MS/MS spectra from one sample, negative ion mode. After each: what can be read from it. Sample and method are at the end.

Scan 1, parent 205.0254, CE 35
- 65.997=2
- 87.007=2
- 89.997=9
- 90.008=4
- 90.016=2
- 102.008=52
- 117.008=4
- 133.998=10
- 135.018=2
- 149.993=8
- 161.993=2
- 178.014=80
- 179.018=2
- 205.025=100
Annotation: The ion at 102.008 would be the monomer if this is a proton-bound dimer. Mass differences fit HCN to 178.014. Tentative formulas, best first: C9H5N2O4- (59% of fragment height). If right, neutral C9H6N2O4, [M-H]-. Retention time: 4.8 min.

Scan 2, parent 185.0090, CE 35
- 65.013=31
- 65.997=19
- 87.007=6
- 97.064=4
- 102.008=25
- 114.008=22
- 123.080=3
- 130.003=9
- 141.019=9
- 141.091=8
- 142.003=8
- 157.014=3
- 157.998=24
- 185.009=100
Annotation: Mass differences fit HCN to 157.998, CO to 157.014, HNCO to 142.003, CO2 to 141.019. By mass alone: 87.007 C3H3O3-. Retention time: 4.6 min.

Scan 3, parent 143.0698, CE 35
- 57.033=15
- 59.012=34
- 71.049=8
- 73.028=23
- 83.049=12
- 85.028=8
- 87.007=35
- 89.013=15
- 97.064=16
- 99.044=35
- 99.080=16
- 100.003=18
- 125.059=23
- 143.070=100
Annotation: Mass differences fit H2O to 125.059, CO2 to 99.080, CH2O2 to 97.064, C4H8 to 87.007. Tentative formulas, best first: C7H11O3- (76% of fragment height). If C7H11O3-: main product ions: 125.059 C7H9O2-, 99.080 C6H11O-, 99.044 C5H7O2-, 97.064 C6H9O-, 87.007 C3H3O3-, 85.028 C4H5O2-, 83.049 C5H7O-, 73.028 C3H5O2-, 71.049 C4H7O-, 59.012 C2H3O2-, 57.033 C3H5O-. The spectrum may be mixed. Retention time: 4.6 min.

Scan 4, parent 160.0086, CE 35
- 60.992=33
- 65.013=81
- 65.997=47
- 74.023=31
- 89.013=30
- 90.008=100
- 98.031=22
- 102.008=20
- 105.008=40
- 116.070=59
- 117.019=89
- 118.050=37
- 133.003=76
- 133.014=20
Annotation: Unknown. The spectrum may be mixed. Retention time: 4.8 min.

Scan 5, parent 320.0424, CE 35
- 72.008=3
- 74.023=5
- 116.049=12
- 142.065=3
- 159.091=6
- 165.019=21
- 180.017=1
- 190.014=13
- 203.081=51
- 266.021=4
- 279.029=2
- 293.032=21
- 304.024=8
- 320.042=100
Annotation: Mass differences fit HCN to 293.032. By mass alone: 74.023 C2H4NO2-, 72.008 C2H2NO2-. Retention time: 4.8 min.

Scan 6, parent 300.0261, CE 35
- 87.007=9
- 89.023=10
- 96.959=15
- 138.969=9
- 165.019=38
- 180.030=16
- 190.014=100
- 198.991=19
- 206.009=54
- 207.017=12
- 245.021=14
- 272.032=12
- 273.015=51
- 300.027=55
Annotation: Mass differences fit HCN to 273.015, CO to 272.032. By mass alone: 89.023 C3H5O3-, 87.007 C3H3O3-. Tentative formulas, best first: C12H11ClNO6- (94% of fragment height). Retention time: 4.4 min.

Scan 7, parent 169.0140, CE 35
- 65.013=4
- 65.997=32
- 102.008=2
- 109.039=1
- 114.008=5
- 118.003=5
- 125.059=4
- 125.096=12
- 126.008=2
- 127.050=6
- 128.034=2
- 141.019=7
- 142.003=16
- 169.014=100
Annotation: Likely magnesium adduct ion: MgC7H3N3O-. Retention time: 4.7 min.

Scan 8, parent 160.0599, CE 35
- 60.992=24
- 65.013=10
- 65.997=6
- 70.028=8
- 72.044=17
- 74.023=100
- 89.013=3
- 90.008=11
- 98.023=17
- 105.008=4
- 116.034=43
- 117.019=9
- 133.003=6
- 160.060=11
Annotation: Likely N-acetyl-threonine, CC(=O)NC(C(=O)O)C(C)O (C6H11NO4, [M-H]-). Class: Carboxylic acids and derivatives. Retention time: 4.2 min.
Candidates for C6H11NO4 [M-H]-, with the chance of each: 0.73 N-acetyl-threonine, CC(=O)NC(C(=O)O)C(C)O; 0.27 something else
Peaks: 60.992 = CHO3- loss of C5H9NO; 65.997 = C3NO- loss of C3H10O3; 70.028 = C3H4NO- loss of C3H6O3; 72.044 = C3H6NO- loss of C3H4O3; 74.023 = C2H4NO2- glycinate; 98.023 = C4H4NO2- loss of C2H6O2; 116.034 = C4H6NO3- loss of C2H4O; 117.019 = C4H5O4- loss of C2H5N

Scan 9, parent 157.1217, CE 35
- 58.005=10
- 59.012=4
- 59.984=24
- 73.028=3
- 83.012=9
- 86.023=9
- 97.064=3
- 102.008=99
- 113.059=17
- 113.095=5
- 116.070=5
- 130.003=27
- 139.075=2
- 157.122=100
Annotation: No annotation. The spectrum may be mixed. Retention time: 4.7 min.

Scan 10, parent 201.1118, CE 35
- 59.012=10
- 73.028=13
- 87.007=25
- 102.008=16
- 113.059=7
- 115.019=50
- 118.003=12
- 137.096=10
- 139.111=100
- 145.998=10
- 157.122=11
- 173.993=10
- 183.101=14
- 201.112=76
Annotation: Ion C10H17O4-, likely [M-H]- of C10H18O4; structure open. Some main peaks are unassigned, so the spectrum may be mixed. Retention time: 4.4 min.

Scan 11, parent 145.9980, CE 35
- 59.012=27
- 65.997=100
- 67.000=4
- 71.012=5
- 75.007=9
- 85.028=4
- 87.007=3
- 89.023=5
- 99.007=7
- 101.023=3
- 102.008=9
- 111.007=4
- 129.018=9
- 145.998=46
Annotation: By mass alone: 71.012 C3H3O2-, 59.012 C2H3O2-. Retention time: 4.3 min.

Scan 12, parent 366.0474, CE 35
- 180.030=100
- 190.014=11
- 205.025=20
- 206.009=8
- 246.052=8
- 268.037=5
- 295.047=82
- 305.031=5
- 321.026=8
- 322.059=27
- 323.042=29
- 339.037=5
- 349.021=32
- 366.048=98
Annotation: Mass differences fit NH3 to 349.021, HNCO to 323.042, CO2 to 322.059, C6H8O6 to 190.014. Tentative formulas, best first: C15H13ClN3O6- (97% of fragment height). Retention time: 4.8 min.

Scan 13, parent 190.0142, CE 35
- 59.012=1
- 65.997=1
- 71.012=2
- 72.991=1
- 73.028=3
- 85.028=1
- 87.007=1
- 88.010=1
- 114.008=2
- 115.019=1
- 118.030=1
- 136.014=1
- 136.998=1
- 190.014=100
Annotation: By mass alone: 87.007 C3H3O3-, 73.028 C3H5O2-, 72.991 C2HO3-, 71.012 C3H3O2-, 59.012 C2H3O2-. Retention time: 4.3 min.

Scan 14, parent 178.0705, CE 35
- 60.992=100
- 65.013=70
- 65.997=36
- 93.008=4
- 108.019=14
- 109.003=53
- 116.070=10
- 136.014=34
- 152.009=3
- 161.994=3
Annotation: Tentative formulas, best first: C6H12NO5- (73% of fragment height). If right, neutral C6H13NO5, [M-H]-. If C6H12NO5-: assigned ions: 116.070 C5H10NO2-, 65.997 C3NO-, 60.992 CHO3-. Retention time: 4.5 min.

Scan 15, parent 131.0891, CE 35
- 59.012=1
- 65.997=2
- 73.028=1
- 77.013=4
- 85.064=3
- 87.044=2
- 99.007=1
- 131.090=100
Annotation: Unknown. Retention time: 4.7 min.

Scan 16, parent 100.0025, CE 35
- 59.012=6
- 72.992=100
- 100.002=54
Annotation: Mass differences fit HCN to 72.992. By mass alone: 72.992 C2HO3-. Tentative formulas, best first: C3H2NO3- (61% of fragment height). Retention time: 4.6 min.

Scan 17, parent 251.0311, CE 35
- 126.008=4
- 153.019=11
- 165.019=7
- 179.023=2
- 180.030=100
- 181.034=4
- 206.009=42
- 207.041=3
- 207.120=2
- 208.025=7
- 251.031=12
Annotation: Mass differences fit CH3NO to 206.009. Tentative formulas, best first: C10H7N2O6- (82% of fragment height). If C10H7N2O6-: main product ions: 208.025 C9H6NO5-, 180.030 C8H6NO4-, 165.019 C8H5O4-, 153.019 C7H5O4-. Retention time: 4.7 min.

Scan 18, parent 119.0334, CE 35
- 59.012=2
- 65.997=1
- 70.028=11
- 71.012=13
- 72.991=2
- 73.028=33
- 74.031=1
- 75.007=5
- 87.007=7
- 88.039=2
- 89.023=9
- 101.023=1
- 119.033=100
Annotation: Mass differences fit CH2O to 89.023, CH4O to 87.007, CH2O2 to 73.028. By mass alone: 89.023 C3H5O3-, 87.007 C3H3O3-, 75.007 C2H3O3-, 73.028 C3H5O2-, 72.991 C2HO3-, 71.012 C3H3O2-, 70.028 C3H4NO-, 59.012 C2H3O2-. Retention time: 4.6 min.

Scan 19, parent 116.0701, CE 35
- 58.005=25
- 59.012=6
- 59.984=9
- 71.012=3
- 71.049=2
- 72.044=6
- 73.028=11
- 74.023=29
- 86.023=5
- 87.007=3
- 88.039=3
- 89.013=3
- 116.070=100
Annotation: Mass differences fit C3H6 to 74.023, C2H7N to 71.012. Tentative formulas, best first: C5H10NO2- (68% of fragment height). If C5H10NO2-: assigned ions: 74.023 C2H4NO2-, 73.028 C3H5O2-, 72.044 C3H6NO-, 71.049 C4H7O-, 71.012 C3H3O2-, 59.012 C2H3O2-. Retention time: 4.5 min.

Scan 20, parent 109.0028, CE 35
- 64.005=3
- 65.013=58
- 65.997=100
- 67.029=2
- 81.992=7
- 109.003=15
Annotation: Mass differences fit HNCO to 65.997, CO2 to 65.013. Retention time: 4.5 min.

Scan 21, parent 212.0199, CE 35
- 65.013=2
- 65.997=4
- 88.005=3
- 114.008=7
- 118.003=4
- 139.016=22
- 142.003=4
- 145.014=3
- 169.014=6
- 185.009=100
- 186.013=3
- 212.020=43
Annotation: Mass differences fit HCN to 185.009. Tentative formulas, best first: C8H6NO6- (56% of fragment height). If right, neutral C8H7NO6, [M-H]-. If C8H6NO6-: peaks explained: 185.009 C7H5O6-, 169.014 C7H5O5-. Retention time: 4.7 min.

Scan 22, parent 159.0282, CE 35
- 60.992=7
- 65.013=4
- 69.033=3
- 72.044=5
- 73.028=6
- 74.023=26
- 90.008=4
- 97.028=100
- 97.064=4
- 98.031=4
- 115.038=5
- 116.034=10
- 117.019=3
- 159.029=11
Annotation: Ion formula probably C6H7O5-. This spectrum alone may not be enough to confirm it. Retention time: 4.4 min.
Candidates for C6H8O5 [M-H]-, with the chance of each: 0.20 2-oxoadipate, O=C(O)CCCC(=O)C(=O)O; 0.80 something else
Peaks: 60.992 = CHO3- loss of C5H6O2; 73.028 = C3H5O2- loss of C3H2O3; 97.028 = C5H5O2- loss of CH2O3; 115.038 = C5H7O3- loss of CO2; 159.029 = C6H7O5- (precursor)

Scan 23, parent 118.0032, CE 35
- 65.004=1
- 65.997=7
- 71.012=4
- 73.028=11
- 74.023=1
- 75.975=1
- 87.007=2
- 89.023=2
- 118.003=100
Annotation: Not annotated. Retention time: 4.9 min.

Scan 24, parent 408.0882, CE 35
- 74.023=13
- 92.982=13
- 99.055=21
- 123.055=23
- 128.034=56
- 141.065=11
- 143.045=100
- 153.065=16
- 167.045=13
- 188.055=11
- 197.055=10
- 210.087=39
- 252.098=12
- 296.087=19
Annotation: Ion C14H22N3O7S2-, likely [M-H]- of C14H23N3O7S2; structure open. Retention time: 5.0 min.
Candidates for C14H23N3O7S2 [M-H]-, with the chance of each: 0.05 CSCSCC(NC(=O)C(CCC(=O)O)NC(C)=O)C(=O)NCC(=O)O; 0.04 CSCSCC(NC(=O)CCC(NC(C)=O)C(=O)O)C(=O)NCC(=O)O (in silico); 0.03 CCSSCC(NC(=O)CCC(NC(C)=O)C(=O)O)C(=O)NCC(=O)O (in silico); 0.88 something else
Peaks: 74.023 = C2H4NO2-; 99.055 = C4H7N2O-; 123.055 = C6H7N2O-; 128.034 = C5H6NO3-; 141.065 = C6H9N2O2-; 252.098 = C11H14N3O4-

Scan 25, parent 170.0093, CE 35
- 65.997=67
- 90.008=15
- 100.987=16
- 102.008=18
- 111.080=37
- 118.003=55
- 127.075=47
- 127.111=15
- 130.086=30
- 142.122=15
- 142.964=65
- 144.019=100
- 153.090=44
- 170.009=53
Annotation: No annotation. Retention time: 4.4 min.

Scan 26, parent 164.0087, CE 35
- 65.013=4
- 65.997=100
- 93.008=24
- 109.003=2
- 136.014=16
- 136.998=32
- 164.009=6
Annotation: Likely magnesium adduct ion: MgC5H4N2O3-. Retention time: 4.8 min.

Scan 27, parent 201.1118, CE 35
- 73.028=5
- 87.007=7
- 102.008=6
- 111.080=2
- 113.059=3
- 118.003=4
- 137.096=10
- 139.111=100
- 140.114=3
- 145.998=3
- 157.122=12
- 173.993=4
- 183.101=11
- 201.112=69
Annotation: Mass differences fit H2O to 183.101, CO2 to 157.122. By mass alone: 87.007 C3H3O3-. Retention time: 4.7 min.

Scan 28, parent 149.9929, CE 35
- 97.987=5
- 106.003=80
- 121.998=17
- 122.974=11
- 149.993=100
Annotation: Ion C5N3O3-, likely [M-H]- of C5HN3O3; structure open. This scan alone may not settle the call. Retention time: 4.6 min.
Peaks: 106.003 = C4N3O- loss of CO2; 121.998 = C4N3O2- loss of CO

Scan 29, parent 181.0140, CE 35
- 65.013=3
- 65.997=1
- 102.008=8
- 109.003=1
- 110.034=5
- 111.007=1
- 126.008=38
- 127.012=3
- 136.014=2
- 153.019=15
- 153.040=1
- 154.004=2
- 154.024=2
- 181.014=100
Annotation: Likely magnesium adduct ion: MgC10H5O2-. Retention time: 4.8 min.
